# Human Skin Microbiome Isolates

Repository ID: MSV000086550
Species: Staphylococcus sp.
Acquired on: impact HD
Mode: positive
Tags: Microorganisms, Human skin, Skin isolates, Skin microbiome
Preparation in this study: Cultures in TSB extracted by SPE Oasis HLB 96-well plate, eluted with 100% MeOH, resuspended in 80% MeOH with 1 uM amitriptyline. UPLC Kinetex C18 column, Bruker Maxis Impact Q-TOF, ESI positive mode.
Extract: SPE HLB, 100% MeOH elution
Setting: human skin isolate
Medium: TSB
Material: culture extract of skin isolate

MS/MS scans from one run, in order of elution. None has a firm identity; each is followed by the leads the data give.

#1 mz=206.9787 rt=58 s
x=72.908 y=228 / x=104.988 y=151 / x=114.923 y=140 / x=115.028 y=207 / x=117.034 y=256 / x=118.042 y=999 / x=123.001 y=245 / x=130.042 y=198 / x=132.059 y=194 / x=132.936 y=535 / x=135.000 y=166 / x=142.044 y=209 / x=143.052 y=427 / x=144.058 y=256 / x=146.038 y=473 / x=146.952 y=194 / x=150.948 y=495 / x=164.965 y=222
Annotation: Reads as inorganic or metal-containing ion. A better scan would help confirm this. Estimated probability 0.78.

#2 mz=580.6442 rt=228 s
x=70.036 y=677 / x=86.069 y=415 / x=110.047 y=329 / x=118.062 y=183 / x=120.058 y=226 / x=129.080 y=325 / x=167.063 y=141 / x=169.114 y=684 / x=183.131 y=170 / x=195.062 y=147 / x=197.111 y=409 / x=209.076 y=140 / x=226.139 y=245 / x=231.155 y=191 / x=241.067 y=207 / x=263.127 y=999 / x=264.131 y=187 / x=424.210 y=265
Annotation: Not annotated.

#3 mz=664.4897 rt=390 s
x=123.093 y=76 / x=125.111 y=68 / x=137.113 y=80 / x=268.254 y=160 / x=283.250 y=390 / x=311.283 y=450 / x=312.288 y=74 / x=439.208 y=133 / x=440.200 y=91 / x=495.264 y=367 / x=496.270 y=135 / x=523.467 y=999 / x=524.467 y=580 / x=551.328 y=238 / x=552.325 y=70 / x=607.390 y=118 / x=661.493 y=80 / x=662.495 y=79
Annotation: Ion formula probably C35H71NO8P+.

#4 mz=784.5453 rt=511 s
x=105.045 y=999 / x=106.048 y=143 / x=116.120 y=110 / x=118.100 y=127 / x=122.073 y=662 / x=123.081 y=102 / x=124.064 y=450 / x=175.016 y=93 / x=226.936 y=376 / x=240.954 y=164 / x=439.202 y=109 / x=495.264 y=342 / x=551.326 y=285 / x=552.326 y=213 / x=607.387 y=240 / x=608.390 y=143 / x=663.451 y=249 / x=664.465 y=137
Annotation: Small ions: 123.081 C8H11O+, 105.045 C6H5N2+.
